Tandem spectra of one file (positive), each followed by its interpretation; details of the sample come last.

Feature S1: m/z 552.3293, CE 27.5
strong (>30%): 86.0970 [C5H12N+] 104.1074 [C5H14NO+] 184.0733 [C5H15NO4P+]
medium (5-30%): 60.0816 [C3H10N+] 125.0000 [C2H6O4P+]
weak (<5%): 71.0737 464.2412 [C21H39NO8P+] 518.3237
-> Tentatively the lipid LPC 18:2;O2 (C26H50NO9P, [M+H]+).

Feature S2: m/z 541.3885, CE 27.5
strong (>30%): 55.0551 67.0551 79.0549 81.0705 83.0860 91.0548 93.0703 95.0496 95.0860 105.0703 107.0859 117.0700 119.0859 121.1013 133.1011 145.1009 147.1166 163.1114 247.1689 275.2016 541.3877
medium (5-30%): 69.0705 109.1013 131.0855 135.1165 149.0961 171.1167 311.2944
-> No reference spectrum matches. No formula scored well. Fragments with one fitting formula: 171.1167 C13H15+, 149.0961 C10H13O+, 133.1011 C10H13+, 131.0855 C10H11+, 121.1013 C9H13+, 119.0859 C9H11+, 117.0700 C9H9+, 109.1013 C8H13+, 107.0859 C8H11+, 105.0703 C8H9+, 95.0860 C7H11+, 95.0496 C6H7O+, 93.0703 C7H9+, 91.0548 C7H7+, 83.0860 C6H11+, 81.0705 C6H9+, 79.0549 C6H7+, 69.0705 C5H9+.

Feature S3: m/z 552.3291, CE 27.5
strong (>30%): 86.0970 [C5H12N+] 184.0733 [C5H15NO4P+]
medium (5-30%): 60.0816 [C3H10N+] 124.9999 [C2H6O4P+]
weak (<5%): 104.1073
-> Tentatively the lipid PC 18:1;O (C26H50NO9P, [M+H]+).

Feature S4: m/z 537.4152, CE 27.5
strong (>30%): 57.0707 [C4H9+] 67.0551 [C5H7+] 79.0550 [C6H7+] 81.0706 [C6H9+] 91.0547 [C7H7+] 93.0705 [C7H9+] 95.0861 [C7H11+] 105.0704 [C8H9+] 147.1170 [C11H15+] 207.1382 [C13H19O2+] 281.1749 [C16H25O4+] 313.2737 [C19H37O3+] 519.4043 [C32H55O5+]
medium (5-30%): 55.0551 [C4H7+] 57.0343 [C3H5O+] 69.0707 [C5H9+] 71.0863 [C5H11+] 83.0862 [C6H11+] 85.1019 [C6H13+] 95.0498 [C6H7O+] 107.0859 [C8H11+] 109.1014 [C8H13+] 119.0857 [C9H11+] 129.0698 [C10H9+] 133.1010 [C10H13+] 161.1326 [C12H17+] 171.1165 [C13H15+] 189.1276 [C13H17O+]
-> Ion formula probably C32H57O6+.

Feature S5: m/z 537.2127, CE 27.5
strong (>30%): 103.0545 [C8H7+] 131.0492 [C9H7O+] 137.0597 [C8H9O2+] 151.0390 [C8H7O3+] 163.0752 [C10H11O2+]
medium (5-30%): 81.0342 [C5H5O+] 91.0547 [C7H7+] 95.0496 [C6H7O+] 105.0702 [C8H9+] 115.0546 [C9H7+] 119.0495 [C8H7O+] 122.0363 129.0700 [C10H9+] 133.0649 [C9H9O+] 147.0443 [C9H7O2+] 159.0803 [C11H11O+] 161.0596 [C10H9O2+] 172.0518 175.0750 [C11H11O2+] 179.0703 [C10H11O3+] 187.0755 [C12H11O2+] 189.0909 [C12H13O2+] 203.0701 [C12H11O3+] 205.0859 [C12H13O3+] 217.0857 [C13H13O3+] 307.0978 [C19H15O4+] 309.1118 [C19H17O4+] 311.1278 [C19H19O4+]
-> Ion formula probably C30H33O9+.

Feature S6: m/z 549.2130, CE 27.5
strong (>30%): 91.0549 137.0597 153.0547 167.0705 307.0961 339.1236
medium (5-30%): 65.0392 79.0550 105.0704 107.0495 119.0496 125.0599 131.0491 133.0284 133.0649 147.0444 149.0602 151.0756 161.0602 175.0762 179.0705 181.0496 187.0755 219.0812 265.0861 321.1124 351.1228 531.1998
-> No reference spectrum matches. Ranked ion formulas (unconfirmed): C31H33O9+, score 0.63; C32H29N4O5+, score 0.27. If C31H33O9+: peaks explained: 351.1228 C21H19O5+, 339.1236 C20H19O5+, 321.1124 C20H17O4+, 265.0861 C17H13O3+, 219.0812 C16H11O+, 187.0755 C12H11O2+, 181.0496 C9H9O4+, 179.0705 C10H11O3+, 175.0762 C11H11O2+, 167.0705 C9H11O3+, 161.0602 C10H9O2+, 153.0547 C8H9O3+, 151.0756 C9H11O2+, 149.0602 C9H9O2+, 147.0444 C9H7O2+, 137.0597 C8H9O2+, 133.0649 C9H9O+, 133.0284 C8H5O2+, 131.0491 C9H7O+, 125.0599 C7H9O2+, 119.0496 C8H7O+, 107.0495 C7H7O+, 105.0704 C8H9+, 91.0549 C7H7+, 79.0550 C6H7+, 65.0392 C5H5+.

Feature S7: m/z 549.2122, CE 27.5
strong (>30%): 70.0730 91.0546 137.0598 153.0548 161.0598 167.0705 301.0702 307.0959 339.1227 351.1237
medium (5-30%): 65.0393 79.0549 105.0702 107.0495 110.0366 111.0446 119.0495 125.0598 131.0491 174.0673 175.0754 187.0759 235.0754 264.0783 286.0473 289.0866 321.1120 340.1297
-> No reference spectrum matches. No formula scored well. Fragments with one fitting formula: 153.0548 C8H9O3+, 131.0491 C9H7O+, 125.0598 C7H9O2+, 111.0446 C6H7O2+, 107.0495 C7H7O+, 105.0702 C8H9+, 91.0546 C7H7+, 79.0549 C6H7+.

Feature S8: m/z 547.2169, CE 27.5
strong (>30%): 217.0495 [C12H9O4+] 355.1538 [C21H23O5+]
medium (5-30%): 153.0699 [C12H9+] 173.0592 [C11H9O2+] 181.0647 [C13H9O+] 199.0750 [C13H11O2+] 225.0547 [C14H9O3+] 337.1434 [C21H21O4+] 373.1650 [C21H25O6+]
weak (<5%): 67.0550 81.0704 [C6H9+] 115.0543 161.0593 [C10H9O2+] 189.0547 195.0807 197.0599 201.0544 [C12H9O3+] 211.0749 239.0699
-> Likely formula C28H34O11 ([M+H]+, ion C28H35O11+).

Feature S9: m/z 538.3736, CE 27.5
strong (>30%): 81.0706 [C6H9+] 291.1953 [C18H27O3+]
medium (5-30%): 55.0551 [C4H7+] 67.0551 [C5H7+] 69.0707 [C5H9+] 79.0549 [C6H7+] 83.0861 [C6H11+] 91.0546 [C7H7+] 93.0705 [C7H9+] 95.0497 [C6H7O+] 95.0858 [C7H11+] 97.1017 [C7H13+] 105.0703 [C8H9+] 107.0497 [C7H7O+] 107.0861 [C8H11+] 109.0654 [C7H9O+] 111.0445 [C6H7O2+] 117.0702 [C9H9+] 119.0859 [C9H11+] 121.1012 [C9H13+] 123.0808 [C8H11O+] 125.0962 [C8H13O+] 131.0857 [C10H11+] 145.1011 [C11H13+] 147.0809 [C10H11O+] 157.1013 [C12H13+] 189.1122 [C9H17O4+] 273.1847 [C18H25O2+]
-> Ion formula probably C30H52NO7+.

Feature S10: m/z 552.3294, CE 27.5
strong (>30%): 86.0970 [C5H12N+] 184.0733 [C5H15NO4P+]
medium (5-30%): 60.0816 [C3H10N+] 125.0000 [C2H6O4P+]
weak (<5%): 98.9846 104.1074 [C5H14NO+]
-> Tentatively the lipid PC 18:1;O (C26H50NO9P, [M+H]+).

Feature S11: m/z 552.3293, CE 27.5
strong (>30%): 86.0970 [C5H12N+] 184.0733 [C5H15NO4P+]
medium (5-30%): 60.0816 [C3H10N+] 104.1074 [C5H14NO+] 124.9999 [C2H6O4P+]
weak (<5%): 98.9846 552.3305 [precursor]
-> Tentatively the lipid LPC 18:2;O2 (C26H50NO9P, [M+H]+).

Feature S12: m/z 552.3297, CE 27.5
strong (>30%): 184.0734 [C5H15NO4P+]
medium (5-30%): 60.0816 [C3H10N+] 86.0971 [C5H12N+] 125.0000 [C2H6O4P+]
weak (<5%): 104.1074 [C5H14NO+] 552.3299 [precursor]
-> Tentatively the lipid PC 18:1;O (C26H50NO9P, [M+H]+).

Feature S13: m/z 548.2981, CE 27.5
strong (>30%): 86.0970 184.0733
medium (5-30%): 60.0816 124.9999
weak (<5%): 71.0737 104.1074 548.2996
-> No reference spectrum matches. Ranked ion formulas (unconfirmed): C26H47NO9P+, score 0.43; C31H43NNaO6+, score 0.10. Fragments with one fitting formula: 86.0970 C5H12N+.

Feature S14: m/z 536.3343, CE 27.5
strong (>30%): 184.0733 [C5H15NO4P+]
medium (5-30%): 60.0816 [C3H10N+] 86.0970 [C5H12N+] 125.0000 [C2H6O4P+]
weak (<5%): 518.3240 [C26H49NO7P+]
-> Likely formula C26H50NO8P ([M+H]+, ion C26H51NO8P+). Likely class: Glycerophospholipids.

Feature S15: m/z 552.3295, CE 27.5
strong (>30%): 86.0971 [C5H12N+] 184.0734 [C5H15NO4P+]
medium (5-30%): 60.0816 [C3H10N+] 125.0000 [C2H6O4P+]
weak (<5%): 98.9847 104.1074
-> Tentatively the lipid PC 18:1;O (C26H50NO9P, [M+H]+).

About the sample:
Study organism: Lonicera japonica
MS platform: Q Exactive
Data set: Reference metabolome of Lonicera japonica, several tissues, redundant spectra removed
